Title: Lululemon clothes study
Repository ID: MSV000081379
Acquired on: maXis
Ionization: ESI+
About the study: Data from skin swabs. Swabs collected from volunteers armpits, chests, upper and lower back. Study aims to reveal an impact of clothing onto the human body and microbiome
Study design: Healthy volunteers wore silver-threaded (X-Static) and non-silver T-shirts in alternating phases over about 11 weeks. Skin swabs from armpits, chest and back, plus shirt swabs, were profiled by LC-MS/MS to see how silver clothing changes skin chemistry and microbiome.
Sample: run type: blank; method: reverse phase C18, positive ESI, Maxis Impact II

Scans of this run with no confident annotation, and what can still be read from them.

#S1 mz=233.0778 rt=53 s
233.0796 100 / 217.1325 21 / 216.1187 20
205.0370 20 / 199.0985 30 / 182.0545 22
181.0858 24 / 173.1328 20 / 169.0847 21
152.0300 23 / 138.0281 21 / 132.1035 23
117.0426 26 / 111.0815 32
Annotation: Ion formula probably C11H14NaO4+. Another ion of the same compound would help confirm this.

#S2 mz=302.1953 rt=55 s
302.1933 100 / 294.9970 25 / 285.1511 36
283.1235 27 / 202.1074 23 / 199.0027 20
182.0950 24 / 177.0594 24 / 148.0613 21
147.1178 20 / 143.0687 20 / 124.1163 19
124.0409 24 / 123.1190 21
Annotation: Unknown.

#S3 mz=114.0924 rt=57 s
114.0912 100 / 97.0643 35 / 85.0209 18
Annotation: Ion formula C6H12NO+; adduct and structure open. A better scan would help confirm this.
Assigned peaks: 114.0912 C6H12NO+ (precursor) | 97.0643 C6H9O+ (NH3 lost)

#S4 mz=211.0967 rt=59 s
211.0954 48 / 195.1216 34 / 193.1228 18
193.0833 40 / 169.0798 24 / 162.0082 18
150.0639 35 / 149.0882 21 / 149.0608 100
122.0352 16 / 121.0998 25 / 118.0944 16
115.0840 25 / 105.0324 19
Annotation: Ion formula probably C11H15O4+.

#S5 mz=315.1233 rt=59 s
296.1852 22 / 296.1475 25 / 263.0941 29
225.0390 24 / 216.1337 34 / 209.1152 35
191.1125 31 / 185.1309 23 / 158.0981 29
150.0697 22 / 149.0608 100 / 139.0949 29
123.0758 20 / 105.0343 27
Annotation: [M+H]+ of C18H18O5; best candidate, uncertain: Diethylene glycol dibenzoate, O=C(OCCOCCOC(=O)c1ccccc1)c1ccccc1. Some main peaks are unassigned, so the spectrum may be mixed.

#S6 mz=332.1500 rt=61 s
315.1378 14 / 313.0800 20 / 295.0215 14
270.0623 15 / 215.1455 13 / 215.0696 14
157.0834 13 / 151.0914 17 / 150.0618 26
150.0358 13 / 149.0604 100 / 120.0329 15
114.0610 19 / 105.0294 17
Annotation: Ion formula C18H22NO5+; adduct and structure open. A better scan would help confirm this. Some main peaks are unassigned, so the spectrum may be mixed.

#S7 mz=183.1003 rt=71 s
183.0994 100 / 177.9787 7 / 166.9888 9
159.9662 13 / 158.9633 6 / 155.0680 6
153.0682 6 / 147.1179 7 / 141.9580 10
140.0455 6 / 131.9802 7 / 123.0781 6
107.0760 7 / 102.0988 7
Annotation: Ion formula probably C10H15O3+. A better scan would help confirm this.

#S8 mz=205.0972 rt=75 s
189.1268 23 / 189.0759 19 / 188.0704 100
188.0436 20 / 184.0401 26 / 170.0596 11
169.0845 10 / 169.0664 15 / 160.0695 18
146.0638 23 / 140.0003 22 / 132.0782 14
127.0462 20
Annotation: Ion C11H13N2O2+, likely [M+H]+ of C11H12N2O2; structure open. Some main peaks are unassigned, so the spectrum may be mixed.

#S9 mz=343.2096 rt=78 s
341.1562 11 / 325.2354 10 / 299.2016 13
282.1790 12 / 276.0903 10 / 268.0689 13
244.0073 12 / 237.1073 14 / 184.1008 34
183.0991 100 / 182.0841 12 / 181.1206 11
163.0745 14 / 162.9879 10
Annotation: Ion formula C16H32NaO6+; adduct and structure open. A better scan would help confirm this.
Assigned peaks: 183.0991 C8H16NaO3+ (C8H16O3 lost)

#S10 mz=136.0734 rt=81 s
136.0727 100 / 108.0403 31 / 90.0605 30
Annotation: Ion C6H11NNaO+, likely [M+Na]+ of C6H11NO; structure open. A better scan would help confirm this.
Assigned peaks: 136.0727 C6H11NNaO+ (precursor) | 108.0403 C4H7NNaO+ (C2H4 lost)
Candidates for C6H11NO [M+Na]+, with the chance of each: N-isopropylacrylamide, C=CC(=O)NC(C)C, p=0.35 | other, p=0.65

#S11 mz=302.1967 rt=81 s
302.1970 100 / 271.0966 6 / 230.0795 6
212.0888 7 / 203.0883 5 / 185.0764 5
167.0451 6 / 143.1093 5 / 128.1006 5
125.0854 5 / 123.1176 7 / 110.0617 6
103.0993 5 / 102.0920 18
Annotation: Ion formula C15H28NO5+; adduct and structure open. A better scan would help confirm this.

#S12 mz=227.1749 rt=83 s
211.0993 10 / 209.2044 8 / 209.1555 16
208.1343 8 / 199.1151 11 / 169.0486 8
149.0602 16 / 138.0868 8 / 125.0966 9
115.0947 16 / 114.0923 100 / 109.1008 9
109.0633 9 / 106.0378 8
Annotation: Ion formula probably C12H23N2O2+.
Assigned peaks: 125.0966 C8H13O+ (C4H10N2O lost) | 114.0923 C6H12NO+ (C6H11NO lost) | 109.1008 C8H13+ (C4H10N2O2 lost) | 109.0633 C7H9O+ (C5H14N2O lost)

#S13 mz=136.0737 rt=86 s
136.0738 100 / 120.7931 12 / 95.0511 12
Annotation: Ion formula probably C6H11NNaO+. A better scan would help confirm this.
Assigned peaks: 136.0738 C6H11NNaO+ (precursor) | 95.0511 C6H7O+ (H4NNa lost)

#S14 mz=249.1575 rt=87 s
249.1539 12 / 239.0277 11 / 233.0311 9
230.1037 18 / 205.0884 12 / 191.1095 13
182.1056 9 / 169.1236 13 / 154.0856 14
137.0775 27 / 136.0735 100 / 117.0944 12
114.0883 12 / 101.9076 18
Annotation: Ion formula C12H22N2NaO2+; adduct and structure open. A better scan would help confirm this.
Assigned peaks: 169.1236 C10H17O2+ (C2H5N2Na lost) | 136.0735 C6H11NNaO+ (C6H11NO lost)

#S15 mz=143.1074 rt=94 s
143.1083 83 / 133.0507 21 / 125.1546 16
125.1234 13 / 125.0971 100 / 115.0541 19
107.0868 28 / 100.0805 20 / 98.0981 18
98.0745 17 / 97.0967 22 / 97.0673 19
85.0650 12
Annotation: Ion C8H15O2+, likely [M+H]+ of C8H14O2; structure open.
Assigned peaks: 143.1083 C8H15O2+ (precursor) | 125.0971 C8H13O+ (H2O lost) | 107.0868 C8H11+ (2 H2O lost) | 85.0650 C5H9O+ (C3H6O lost)
Candidates for C8H14O2 [M+H]+, with the chance of each: CCCC1CCCC(=O)O1, p=0.29 | 3,4-diethyloxolan-2-one, CCC1COC(=O)C1CC, p=0.07 | 6,7-dimethyloxepan-2-one, CC1CCCC(=O)OC1C, p=0.05 | 4-butyl-2-methylidene-1,3-dioxolane, C=C1OCC(CCCC)O1, p=0.05 | other, p=0.54

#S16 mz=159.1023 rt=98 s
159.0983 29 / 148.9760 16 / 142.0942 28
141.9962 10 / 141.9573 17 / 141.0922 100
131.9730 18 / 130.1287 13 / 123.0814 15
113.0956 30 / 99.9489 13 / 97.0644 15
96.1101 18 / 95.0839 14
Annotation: Ion C8H15O3+, likely [M+H]+ of C8H14O3; structure open.
Assigned peaks: 141.0922 C8H13O2+ (H2O lost) | 123.0814 C8H11O+ (2 H2O lost) | 113.0956 C7H13O+ (CH2O2 lost) | 97.0644 C6H9O+ (C2H6O2 lost) | 95.0839 C7H11+ (CH2O2 + H2O lost)

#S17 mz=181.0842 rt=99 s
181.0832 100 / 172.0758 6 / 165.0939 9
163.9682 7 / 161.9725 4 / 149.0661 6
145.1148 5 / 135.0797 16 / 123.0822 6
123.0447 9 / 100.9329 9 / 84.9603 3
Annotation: Ion formula probably C8H14NaO3+. Another ion of the same compound would help confirm this.

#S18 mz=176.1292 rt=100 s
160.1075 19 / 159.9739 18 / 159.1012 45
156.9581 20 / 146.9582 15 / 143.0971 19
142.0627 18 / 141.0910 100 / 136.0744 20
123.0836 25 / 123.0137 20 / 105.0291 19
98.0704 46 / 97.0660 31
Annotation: Ion formula probably C8H18NO3+.

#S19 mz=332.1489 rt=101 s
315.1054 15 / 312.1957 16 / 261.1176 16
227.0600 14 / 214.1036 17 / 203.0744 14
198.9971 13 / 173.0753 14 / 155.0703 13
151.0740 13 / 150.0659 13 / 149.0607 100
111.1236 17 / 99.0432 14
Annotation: Ion formula probably C18H22NO5+. A better scan would help confirm this.
Assigned peaks: 155.0703 C8H11O3+ (C10H11NO2 lost) | 151.0740 C9H11O2+ (C9H11NO3 lost) | 149.0607 C9H9O2+ (C9H13NO3 lost) | 99.0432 C5H7O2+

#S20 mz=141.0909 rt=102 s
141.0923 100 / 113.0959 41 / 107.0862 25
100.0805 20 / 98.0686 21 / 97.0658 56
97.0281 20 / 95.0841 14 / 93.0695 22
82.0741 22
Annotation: Ion C8H13O2+, likely [M+H]+ of C8H12O2; structure open.
Assigned peaks: 141.0923 C8H13O2+ (precursor) | 113.0959 C7H13O+ (CO lost) | 97.0658 C6H9O+ (C2H4O lost) | 97.0281 C5H5O2+ (C3H8 lost) | 95.0841 C7H11+ (CH2O2 lost) | 93.0695 C7H9+ (CH4O2 lost)

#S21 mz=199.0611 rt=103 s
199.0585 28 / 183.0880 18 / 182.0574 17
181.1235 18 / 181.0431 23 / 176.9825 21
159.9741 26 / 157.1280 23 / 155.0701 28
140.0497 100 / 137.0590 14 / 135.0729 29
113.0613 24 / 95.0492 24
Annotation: Ion C9H11O5+, likely [M+H]+ of C9H10O5; structure open.

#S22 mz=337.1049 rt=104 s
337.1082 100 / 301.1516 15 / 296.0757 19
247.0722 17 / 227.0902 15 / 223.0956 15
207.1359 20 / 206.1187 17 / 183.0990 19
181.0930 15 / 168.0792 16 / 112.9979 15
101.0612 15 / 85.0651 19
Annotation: Ion formula probably C18H18NaO5+. Another ion of the same compound would help confirm this.

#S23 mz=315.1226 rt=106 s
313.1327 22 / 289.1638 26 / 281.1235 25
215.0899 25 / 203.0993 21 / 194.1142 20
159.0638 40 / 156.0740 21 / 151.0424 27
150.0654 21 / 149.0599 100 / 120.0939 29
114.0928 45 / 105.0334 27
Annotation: Ion formula probably C18H19O5+. A better scan would help confirm this. Some main peaks are unassigned, so the spectrum may be mixed.

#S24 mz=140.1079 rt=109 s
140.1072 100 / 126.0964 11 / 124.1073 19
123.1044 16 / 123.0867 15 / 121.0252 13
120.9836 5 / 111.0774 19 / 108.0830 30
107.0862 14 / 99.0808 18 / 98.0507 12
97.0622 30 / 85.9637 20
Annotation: Ion formula C8H14NO+; adduct and structure open. A better scan would help confirm this.

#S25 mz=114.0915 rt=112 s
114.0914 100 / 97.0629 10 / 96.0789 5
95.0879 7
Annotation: Ion formula probably C6H12NO+. A better scan would help confirm this.

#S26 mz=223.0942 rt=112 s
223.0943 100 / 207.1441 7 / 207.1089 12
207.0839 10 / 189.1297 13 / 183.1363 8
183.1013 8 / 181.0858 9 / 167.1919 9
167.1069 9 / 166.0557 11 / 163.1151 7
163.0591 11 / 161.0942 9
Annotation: Ion formula probably C10H16NaO4+. Another ion of the same compound would help confirm this.

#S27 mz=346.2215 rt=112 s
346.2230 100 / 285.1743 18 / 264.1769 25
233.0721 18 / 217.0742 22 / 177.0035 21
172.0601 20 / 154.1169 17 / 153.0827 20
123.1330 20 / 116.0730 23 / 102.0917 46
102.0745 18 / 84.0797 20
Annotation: Ion formula probably C17H32NO6+. This spectrum alone may not be enough to confirm it. Some main peaks are unassigned, so the spectrum may be mixed.

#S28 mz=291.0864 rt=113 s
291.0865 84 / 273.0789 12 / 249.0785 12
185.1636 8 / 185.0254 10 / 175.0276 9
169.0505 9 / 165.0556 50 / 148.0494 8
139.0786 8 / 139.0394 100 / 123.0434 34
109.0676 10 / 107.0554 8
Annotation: Ion C15H15O6+, likely [M+H]+ of C15H14O6; structure open. Class: Flavonoids.
Assigned peaks: 291.0865 C15H15O6+ (precursor) | 273.0789 C15H13O5+ (H2O lost) | 249.0785 C13H13O5+ (C2H2O lost) | 169.0505 C8H9O4+ (C7H6O2 lost) | 165.0556 C9H9O3+ (C6H6O3 lost) | 139.0394 C7H7O3+ (C8H8O3 lost) | 123.0434 C7H7O2+ (C8H8O4 lost)
Candidates for C15H14O6 [M+H]+, with the chance of each: epicatechin, Oc1cc(O)c2c(c1)OC(c1ccc(O)c(O)c1)C(O)C2, p=0.24 | 2-(2,3-dihydroxyphenyl)-3,4-dihydro-2H-chromene-3,5,7-triol, Oc1cc(O)c2c(c1)OC(c1cccc(O)c1O)C(O)C2, p=0.13 | O=C1C=CC(C2Oc3cc(O)cc(O)c3CC2O)CC1=O, p=0.07 | Oc1cc(C2Oc3cccc(O)c3CC2O)cc(O)c1O, p=0.04 | other, p=0.52

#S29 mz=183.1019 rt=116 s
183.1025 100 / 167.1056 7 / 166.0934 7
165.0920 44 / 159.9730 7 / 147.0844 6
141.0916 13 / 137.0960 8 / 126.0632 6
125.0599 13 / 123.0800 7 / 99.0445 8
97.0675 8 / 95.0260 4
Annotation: Ion C10H15O3+, likely [M+H]+ of C10H14O3; structure open.
Assigned peaks: 183.1025 C10H15O3+ (precursor) | 165.0920 C10H13O2+ (H2O lost) | 141.0916 C8H13O2+ (C2H2O lost) | 137.0960 C9H13O+ (CH2O2 lost) | 125.0599 C7H9O2+ (C3H6O lost) | 123.0800 C8H11O+ (C2H4O2 lost) | 99.0445 C5H7O2+ (C5H8O lost)
